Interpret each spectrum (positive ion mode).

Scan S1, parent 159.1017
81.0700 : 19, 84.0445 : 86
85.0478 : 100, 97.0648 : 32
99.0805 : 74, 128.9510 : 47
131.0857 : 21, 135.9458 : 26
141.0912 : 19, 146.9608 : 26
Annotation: C8H15O3+; most likely C8H14O3 as [M+H]+. No structure assigned. Some main peaks are unassigned, so the spectrum may be mixed. Observed at 66 s.

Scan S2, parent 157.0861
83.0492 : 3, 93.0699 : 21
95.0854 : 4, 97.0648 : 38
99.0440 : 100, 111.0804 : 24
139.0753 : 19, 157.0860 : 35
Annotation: Ion formula C8H13O3+; adduct and structure open. This scan alone may not settle the call. Observed at 66 s.
Peaks: 93.0699 C7H9+ (loss of CH2O2 + H2O); 97.0648 C6H9O+ (loss of C2H4O2); 99.0440 C5H7O2+ (loss of C3H6O); 111.0804 C7H11O+ (loss of CH2O2); 139.0753 C8H11O2+ (loss of H2O); 157.0860 C8H13O3+ precursor

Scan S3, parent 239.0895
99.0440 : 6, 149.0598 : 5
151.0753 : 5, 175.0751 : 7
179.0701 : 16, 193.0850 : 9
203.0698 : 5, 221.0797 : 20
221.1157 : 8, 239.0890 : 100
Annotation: C10H16NaO5+; most likely C10H16O5 as [M+Na]+. No structure assigned. This scan alone may not settle the call. Observed at 70 s.
Peaks: 99.0440 C5H7O2+; 149.0598 C9H9O2+ (loss of CH7NaO3); 151.0753 C9H11O2+ (loss of CH5NaO3); 179.0701 C10H11O3+ (loss of H5NaO2); 239.0890 C10H16NaO5+ precursor

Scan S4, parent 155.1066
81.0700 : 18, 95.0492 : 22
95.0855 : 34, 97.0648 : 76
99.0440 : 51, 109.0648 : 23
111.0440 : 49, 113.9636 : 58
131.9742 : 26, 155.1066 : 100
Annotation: C9H15O2+; most likely C9H14O2 as [M+H]+. No structure assigned. Observed at 71 s.
Peaks: 81.0700 C6H9+ (loss of C3H6O2); 95.0492 C6H7O+ (loss of C3H8O); 95.0855 C7H11+ (loss of C2H4O2); 97.0648 C6H9O+ (loss of C3H6O); 99.0440 C5H7O2+ (loss of C4H8); 109.0648 C7H9O+ (loss of C2H6O); 111.0440 C6H7O2+ (loss of C3H8); 155.1066 C9H15O2+ precursor

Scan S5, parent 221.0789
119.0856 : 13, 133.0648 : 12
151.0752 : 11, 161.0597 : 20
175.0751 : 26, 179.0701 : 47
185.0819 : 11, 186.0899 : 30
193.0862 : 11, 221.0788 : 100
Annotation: C10H14NaO4+; most likely C10H14O4 as [M+Na]+. No structure assigned. Observed at 72 s.
Peaks: 119.0856 C9H11+; 133.0648 C9H9O+ (loss of CH5NaO3); 151.0752 C9H11O2+ (loss of CH3NaO2); 161.0597 C10H9O2+ (loss of H5NaO2); 179.0701 C10H11O3+ (loss of H3NaO); 221.0788 C10H14NaO4+ precursor

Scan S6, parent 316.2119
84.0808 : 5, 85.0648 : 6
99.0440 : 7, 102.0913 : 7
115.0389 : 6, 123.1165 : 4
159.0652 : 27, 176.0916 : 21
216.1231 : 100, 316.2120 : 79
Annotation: [M+H]+ of C16H29NO5; best candidate, uncertain: COC(=O)CCC(=O)OCCN1C(C)(C)CC(O)CC1(C)C. Observed at 83 s.
Peaks: 84.0808 C5H10N+; 85.0648 C5H9O+; 99.0440 C5H7O2+; 102.0913 C5H12NO+; 115.0389 C5H7O3+; 159.0652 C7H11O4+; 176.0916 C7H14NO4+; 216.1231 C10H18NO4+; 316.2120 C16H30NO5+ precursor
Possible structures for C16H29NO5 [M+H]+ (probability): 66% COC(=O)CCC(=O)OCCN1C(C)(C)CC(O)CC1(C)C; 6% C=C(CC(=O)OC)OOCCN1C(C)(C)CC(O)CC1(C)C; 3% COC(=O)CCC(=O)OCCN1C(C)(C)CCC(O)C1(C)C; 25% other

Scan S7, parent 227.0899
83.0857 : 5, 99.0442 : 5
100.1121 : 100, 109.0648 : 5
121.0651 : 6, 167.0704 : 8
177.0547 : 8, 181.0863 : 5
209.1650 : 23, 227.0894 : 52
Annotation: By mass alone: 121.0651 C8H9O+, 83.0857 C6H11+. Observed at 83 s.

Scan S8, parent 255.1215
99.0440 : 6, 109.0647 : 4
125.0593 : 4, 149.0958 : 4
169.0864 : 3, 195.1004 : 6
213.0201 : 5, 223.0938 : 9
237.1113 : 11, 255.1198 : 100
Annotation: C11H20NaO5+; most likely C11H20O5 as [M+Na]+. No structure assigned. This scan alone may not settle the call. Observed at 85 s.
Peaks: 99.0440 C5H7O2+; 109.0647 C7H9O+; 125.0593 C7H9O2+; 149.0958 C10H13O+; 169.0864 C9H13O3+ (loss of C2H7NaO2); 223.0938 C10H16NaO4+ (loss of CH4O); 255.1198 C11H20NaO5+ precursor

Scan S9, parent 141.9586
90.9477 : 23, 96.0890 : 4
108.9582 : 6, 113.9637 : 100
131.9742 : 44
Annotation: Reads as inorganic or metal-containing ion. Observed at 86 s.

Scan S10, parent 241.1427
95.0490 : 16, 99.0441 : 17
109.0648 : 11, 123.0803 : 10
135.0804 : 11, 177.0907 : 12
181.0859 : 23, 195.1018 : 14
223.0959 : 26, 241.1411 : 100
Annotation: Neutral losses: C2H6O to 195.1018. By mass alone: 109.0648 C7H9O+, 99.0441 C5H7O2+, 95.0490 C6H7O+. Observed at 92 s.

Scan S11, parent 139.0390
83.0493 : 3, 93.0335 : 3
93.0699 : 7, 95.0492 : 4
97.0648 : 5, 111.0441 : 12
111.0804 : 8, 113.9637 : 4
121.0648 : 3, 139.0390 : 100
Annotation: Ion formula C7H7O3+; adduct and structure open. Observed at 96 s.

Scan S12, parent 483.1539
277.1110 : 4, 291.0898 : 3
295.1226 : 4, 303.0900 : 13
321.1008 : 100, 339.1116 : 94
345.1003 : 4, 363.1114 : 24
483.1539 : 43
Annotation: Neutral losses: C6H10O5 to 321.1008, C6H12O6 to 303.0900. Ranked ion formulas (unconfirmed): C20H27N4O8S+ (94% of fragment height). Observed at 96 s.

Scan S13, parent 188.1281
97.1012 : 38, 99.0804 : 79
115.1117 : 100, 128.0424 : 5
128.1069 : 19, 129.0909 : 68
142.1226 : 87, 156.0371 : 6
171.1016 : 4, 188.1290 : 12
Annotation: [M+H]+ of C9H17NO3; best candidate, uncertain: 2-amino-4-oxononanoic acid, CCCCCC(=O)CC(N)C(=O)O. Observed at 97 s.
Peaks: 97.1012 C7H13+ (loss of C2H5NO3); 99.0804 C6H11O+ (loss of C3H7NO2); 115.1117 C7H15O+ (loss of C2H3NO2); 128.1069 C7H14NO+ (loss of C2H4O2); 129.0909 C7H13O2+ (loss of C2H5NO); 142.1226 C8H16NO+ (loss of CH2O2); 188.1290 C9H18NO3+ precursor
Possible structures for C9H17NO3 [M+H]+ (probability): 52% 2-amino-4-oxononanoic acid, CCCCCC(=O)CC(N)C(=O)O; 48% other

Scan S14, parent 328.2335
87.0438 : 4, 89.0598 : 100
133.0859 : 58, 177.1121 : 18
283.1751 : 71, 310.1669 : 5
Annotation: [M+NH4]+ of C14H30O7; best candidate, uncertain: CCOCCOCCOCCOCCOCCOCCO. Class: Organooxygen compounds. Observed at 100 s.
Peaks: 89.0598 C4H9O2+; 133.0859 C6H13O3+; 177.1121 C8H17O4+; 283.1751 C12H27O7+ (loss of C2H7N)
Possible structures for C14H30O7 [M+NH4]+ (probability): 63% CCOCCOCCOCCOCCOCCOCCO; 37% other

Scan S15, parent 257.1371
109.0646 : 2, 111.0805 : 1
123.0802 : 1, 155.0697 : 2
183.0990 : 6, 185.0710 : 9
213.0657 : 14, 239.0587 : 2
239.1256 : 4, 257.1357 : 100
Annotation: Best ion formula, uncertain: C11H22NaO5+. This scan alone may not settle the call. Observed at 101 s.

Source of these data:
Species named by the depositors: Homo sapiens
MS platform: Q Exactive
Setting: house
Material: surface swab
Extract: ethanol
Project: Homechem LCMS data
